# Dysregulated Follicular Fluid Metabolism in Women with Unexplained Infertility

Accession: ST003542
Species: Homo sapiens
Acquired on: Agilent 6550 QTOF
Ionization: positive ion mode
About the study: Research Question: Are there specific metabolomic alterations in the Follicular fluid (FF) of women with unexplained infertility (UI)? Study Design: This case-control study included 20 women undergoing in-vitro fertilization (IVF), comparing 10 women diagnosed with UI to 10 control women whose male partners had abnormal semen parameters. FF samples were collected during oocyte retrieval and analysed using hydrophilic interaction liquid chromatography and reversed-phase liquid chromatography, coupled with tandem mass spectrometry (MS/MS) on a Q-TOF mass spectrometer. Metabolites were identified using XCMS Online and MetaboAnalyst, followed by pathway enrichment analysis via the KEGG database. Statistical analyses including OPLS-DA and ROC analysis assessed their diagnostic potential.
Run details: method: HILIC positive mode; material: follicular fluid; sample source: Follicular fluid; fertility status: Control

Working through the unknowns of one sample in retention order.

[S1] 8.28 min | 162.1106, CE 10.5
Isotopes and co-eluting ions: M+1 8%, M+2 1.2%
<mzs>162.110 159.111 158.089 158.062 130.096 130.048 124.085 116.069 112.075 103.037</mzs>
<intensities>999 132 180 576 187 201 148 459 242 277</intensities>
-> Neutral losses: C2H6O to 116.069, C3H9N to 103.037. By mass alone: 130.096 C5H12N3O+, 116.069 C5H10NO2+. No confident formula. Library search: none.

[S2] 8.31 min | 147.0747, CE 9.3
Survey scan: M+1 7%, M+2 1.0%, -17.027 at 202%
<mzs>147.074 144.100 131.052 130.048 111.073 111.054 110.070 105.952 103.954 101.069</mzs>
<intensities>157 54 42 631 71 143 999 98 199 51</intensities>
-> Composition C5H11N2O3+; not identified further. Possibly formed in the source. Much of the strong signal is not assigned to this ion.

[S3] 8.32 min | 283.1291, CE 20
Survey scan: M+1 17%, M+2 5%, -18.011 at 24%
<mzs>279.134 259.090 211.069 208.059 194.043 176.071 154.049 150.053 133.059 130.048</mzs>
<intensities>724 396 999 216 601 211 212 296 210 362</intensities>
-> Ion formula probably C10H23N2O5S+. A better scan would help confirm this.

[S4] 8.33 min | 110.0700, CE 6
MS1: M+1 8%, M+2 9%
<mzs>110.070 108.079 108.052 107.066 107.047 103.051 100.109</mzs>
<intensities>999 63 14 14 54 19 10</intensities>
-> Composition C5H8N3+; not identified further. Possibly formed in the source.

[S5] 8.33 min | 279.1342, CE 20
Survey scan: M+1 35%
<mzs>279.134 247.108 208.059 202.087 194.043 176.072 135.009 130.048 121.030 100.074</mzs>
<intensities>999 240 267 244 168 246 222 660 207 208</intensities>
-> Neutral losses: CH4O to 247.108. By mass alone: 130.048 C5H8NO3+. No confident formula. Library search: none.

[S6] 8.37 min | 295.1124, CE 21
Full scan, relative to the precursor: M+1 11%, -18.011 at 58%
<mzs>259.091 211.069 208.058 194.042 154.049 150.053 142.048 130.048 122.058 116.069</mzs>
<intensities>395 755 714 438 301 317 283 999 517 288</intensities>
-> Neutral losses: 2 H2O to 259.091. By mass alone: 142.048 C6H8NO3+, 130.048 C5H8NO3+, 116.069 C5H10NO2+. No confident formula. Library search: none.

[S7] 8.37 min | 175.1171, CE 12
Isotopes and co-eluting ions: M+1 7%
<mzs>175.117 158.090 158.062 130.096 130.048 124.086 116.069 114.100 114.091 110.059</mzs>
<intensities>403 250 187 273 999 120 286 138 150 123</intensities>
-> Composition C6H15N4O2+; not identified further. A better scan would help confirm this.

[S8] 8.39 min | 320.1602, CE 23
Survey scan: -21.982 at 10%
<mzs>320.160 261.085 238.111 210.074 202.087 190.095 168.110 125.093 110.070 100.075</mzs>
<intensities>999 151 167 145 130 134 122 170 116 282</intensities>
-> By mass alone: 110.070 C5H8N3+. Commonly read as 110.070 (histidine immonium), though other structures fit. No confident formula. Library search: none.

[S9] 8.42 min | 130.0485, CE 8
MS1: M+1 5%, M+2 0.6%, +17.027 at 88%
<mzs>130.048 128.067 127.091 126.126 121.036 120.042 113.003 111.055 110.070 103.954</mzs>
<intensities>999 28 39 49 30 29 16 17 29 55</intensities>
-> Ion formula probably C5H8NO3+. A better scan would help confirm this.

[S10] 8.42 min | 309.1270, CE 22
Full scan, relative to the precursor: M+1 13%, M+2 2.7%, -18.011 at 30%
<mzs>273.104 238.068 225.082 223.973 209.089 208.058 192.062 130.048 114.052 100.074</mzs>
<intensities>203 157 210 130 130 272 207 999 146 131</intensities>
<annotation>"" "C11H12NO5+ loss of H9NO3" "" "" "" "C10H10NO4+ loss of CH11NO4" "" "C5H8NO3+ loss of C6H13NO5" "" "C5H10NO+"</annotation>
-> Likely formula C11H20N2O8 ([M+H]+, ion C11H21N2O8+). Confidence 0.90.
Candidates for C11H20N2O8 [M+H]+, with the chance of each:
NC(=O)CCC(NCC(=O)C(O)C(O)C(O)CO)C(=O)O (0.41)
something else (0.59)

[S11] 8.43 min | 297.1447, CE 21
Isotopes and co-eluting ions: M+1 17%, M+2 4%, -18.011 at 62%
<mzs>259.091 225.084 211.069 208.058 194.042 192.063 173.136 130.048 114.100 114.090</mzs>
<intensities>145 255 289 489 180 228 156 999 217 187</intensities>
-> By mass alone: 130.048 C5H8NO3+. No confident formula. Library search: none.

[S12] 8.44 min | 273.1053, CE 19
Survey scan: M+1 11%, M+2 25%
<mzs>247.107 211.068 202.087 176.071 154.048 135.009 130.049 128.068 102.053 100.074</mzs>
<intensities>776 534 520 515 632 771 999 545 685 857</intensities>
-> By mass alone: 130.049 C5H8NO3+, 102.053 C4H8NO2+. No confident formula. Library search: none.

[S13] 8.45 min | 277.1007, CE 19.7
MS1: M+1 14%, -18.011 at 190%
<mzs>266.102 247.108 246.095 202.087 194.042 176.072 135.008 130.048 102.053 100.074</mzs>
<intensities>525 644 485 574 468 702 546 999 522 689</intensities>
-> By mass alone: 130.048 C5H8NO3+. No confident formula. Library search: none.

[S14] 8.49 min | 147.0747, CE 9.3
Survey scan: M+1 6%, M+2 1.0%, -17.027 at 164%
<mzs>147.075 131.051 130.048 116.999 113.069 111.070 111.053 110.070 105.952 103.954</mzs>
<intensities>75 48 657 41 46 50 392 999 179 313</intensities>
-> Composition C5H11N2O3+; not identified further. Possibly formed in the source.

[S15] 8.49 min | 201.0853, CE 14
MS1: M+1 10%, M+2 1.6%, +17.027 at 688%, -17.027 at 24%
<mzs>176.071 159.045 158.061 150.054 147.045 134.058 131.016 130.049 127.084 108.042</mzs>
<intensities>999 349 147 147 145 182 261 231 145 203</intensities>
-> Composition C8H13N2O4+; not identified further. This ion alone may not settle the call. Much of the strong signal is not assigned to this ion.

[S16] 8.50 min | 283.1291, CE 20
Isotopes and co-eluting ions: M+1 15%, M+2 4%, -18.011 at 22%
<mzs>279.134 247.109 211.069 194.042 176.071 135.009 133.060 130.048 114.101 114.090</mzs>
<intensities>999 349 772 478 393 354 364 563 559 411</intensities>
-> Ion formula probably C10H23N2O5S+. A better scan would help confirm this.

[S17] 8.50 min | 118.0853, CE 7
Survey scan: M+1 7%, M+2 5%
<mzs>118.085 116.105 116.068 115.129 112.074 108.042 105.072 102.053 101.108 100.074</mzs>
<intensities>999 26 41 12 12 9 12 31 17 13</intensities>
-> Composition C5H12NO2+; not identified further.

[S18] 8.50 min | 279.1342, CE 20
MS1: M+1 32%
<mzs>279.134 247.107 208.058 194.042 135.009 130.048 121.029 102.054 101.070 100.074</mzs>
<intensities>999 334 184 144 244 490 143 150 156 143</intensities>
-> Neutral losses: CH4O to 247.107. By mass alone: 130.048 C5H8NO3+, 102.054 C4H8NO2+, 101.070 C4H9N2O+. No confident formula. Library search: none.

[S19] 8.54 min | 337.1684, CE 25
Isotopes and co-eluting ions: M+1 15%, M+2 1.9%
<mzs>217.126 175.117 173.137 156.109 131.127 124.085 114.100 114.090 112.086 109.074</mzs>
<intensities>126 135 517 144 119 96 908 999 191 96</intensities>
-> Neutral losses: C6H10O5 to 175.117. By mass alone: 124.085 C6H10N3+, 112.086 C5H10N3+. No confident formula. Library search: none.

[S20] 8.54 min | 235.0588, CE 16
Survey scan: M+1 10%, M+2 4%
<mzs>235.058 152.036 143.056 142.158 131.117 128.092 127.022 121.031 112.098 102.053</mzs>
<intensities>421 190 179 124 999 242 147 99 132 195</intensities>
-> By mass alone: 102.053 C4H8NO2+. No confident formula. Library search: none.

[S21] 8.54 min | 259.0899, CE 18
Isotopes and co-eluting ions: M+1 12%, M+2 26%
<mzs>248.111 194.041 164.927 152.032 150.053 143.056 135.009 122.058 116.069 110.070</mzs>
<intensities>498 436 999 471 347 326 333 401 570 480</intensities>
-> By mass alone: 110.070 C5H8N3+. Commonly read as 110.070 (histidine immonium), though other structures fit. No confident formula. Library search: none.

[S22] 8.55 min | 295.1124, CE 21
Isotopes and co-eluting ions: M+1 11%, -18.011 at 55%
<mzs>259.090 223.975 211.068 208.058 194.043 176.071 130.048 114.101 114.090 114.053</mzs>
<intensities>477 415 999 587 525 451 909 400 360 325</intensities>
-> Ion formula probably C10H19N2O8+. This spectrum alone may not be enough to confirm it.

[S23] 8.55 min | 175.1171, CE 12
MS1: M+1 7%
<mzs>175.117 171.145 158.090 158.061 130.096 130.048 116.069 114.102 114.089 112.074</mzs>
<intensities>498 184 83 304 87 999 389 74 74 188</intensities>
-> Likely formula C6H14N4O2 ([M+H]+, ion C6H15N4O2+).

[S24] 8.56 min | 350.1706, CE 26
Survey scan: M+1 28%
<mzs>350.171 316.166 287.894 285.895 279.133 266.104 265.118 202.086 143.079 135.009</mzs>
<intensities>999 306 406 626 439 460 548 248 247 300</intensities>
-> No confident formula. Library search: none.

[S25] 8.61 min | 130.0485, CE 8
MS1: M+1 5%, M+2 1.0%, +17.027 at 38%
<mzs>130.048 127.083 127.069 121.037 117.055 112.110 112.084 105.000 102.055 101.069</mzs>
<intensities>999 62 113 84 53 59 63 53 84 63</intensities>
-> Ion formula probably C5H8NO3+.

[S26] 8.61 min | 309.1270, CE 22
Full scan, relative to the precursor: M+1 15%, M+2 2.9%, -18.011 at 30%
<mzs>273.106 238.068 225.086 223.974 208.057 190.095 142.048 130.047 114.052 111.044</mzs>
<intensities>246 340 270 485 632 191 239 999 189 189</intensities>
<annotation>"C11H17N2O6+ loss of 2 H2O" "C11H12NO5+ loss of H9NO3" "C10H13N2O4+ loss of CH8O4" "" "" "" "C6H8NO3+ loss of C5H13NO5" "" "" "C6H7O2+ loss of C5H14N2O6"</annotation>
-> Likely formula C11H20N2O8 ([M+H]+, ion C11H21N2O8+). Confidence 0.89.
Candidates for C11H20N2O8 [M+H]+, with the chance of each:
NC(=O)CCC(NCC(=O)C(O)C(O)C(O)CO)C(=O)O (0.41)
something else (0.59)

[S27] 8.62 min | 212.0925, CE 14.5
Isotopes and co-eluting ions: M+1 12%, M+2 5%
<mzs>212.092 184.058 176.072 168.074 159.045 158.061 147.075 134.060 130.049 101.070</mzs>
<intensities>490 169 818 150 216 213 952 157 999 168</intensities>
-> Neutral losses: 2 H2O to 176.072, 3 H2O to 158.061. By mass alone: 130.049 C5H8NO3+. No confident formula. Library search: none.

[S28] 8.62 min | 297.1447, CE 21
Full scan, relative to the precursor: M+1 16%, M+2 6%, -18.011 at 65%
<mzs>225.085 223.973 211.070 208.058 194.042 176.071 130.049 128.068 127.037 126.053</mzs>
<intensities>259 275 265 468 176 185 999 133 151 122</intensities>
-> By mass alone: 130.049 C5H8NO3+. No confident formula. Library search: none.

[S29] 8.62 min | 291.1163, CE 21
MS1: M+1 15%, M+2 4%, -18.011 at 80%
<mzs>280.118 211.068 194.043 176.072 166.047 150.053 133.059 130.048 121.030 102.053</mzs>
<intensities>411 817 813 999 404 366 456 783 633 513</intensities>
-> Composition C11H19N2O7+; not identified further. This ion alone may not settle the call.

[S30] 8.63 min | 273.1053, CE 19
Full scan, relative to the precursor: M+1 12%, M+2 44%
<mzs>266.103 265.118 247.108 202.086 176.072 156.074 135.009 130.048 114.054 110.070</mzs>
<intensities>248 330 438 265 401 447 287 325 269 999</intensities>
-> By mass alone: 130.048 C5H8NO3+, 114.054 C5H8NO2+. No confident formula. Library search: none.

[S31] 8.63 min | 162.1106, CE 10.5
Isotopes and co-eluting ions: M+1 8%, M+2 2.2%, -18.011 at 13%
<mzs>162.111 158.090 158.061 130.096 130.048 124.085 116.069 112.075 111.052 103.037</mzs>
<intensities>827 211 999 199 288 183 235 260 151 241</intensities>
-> Ion formula probably C7H16NO3+. This spectrum alone may not be enough to confirm it. Much of the strong signal is not assigned to this ion.

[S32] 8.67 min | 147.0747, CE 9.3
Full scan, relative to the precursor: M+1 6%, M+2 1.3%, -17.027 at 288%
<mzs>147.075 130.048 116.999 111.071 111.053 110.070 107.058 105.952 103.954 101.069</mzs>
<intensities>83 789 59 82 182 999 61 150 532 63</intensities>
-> Ion formula probably C5H11N2O3+. This ion alone may not settle the call.

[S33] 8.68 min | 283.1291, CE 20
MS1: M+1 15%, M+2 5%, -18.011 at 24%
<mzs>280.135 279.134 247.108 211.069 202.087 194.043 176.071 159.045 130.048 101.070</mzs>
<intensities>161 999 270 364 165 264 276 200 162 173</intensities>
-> Ion formula probably C10H23N2O5S+. A better scan would help confirm this.

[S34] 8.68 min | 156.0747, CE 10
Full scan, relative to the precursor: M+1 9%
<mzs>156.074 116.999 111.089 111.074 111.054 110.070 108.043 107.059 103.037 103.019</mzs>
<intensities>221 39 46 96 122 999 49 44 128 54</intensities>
<annotation>"C6H10N3O2+ precursor" "" "" "" "C5H7N2O+ loss of CH3NO" "C5H8N3+ loss of CH2O2" "" "" "" ""</annotation>
-> [M+H]+ of C6H9N3O2; probably histidine, NC(Cc1c[nH]cn1)C(=O)O or a near isomer. Confidence 0.88.
Candidates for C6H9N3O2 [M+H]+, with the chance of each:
histidine, NC(Cc1c[nH]cn1)C(=O)O (0.22)
something else (0.78)
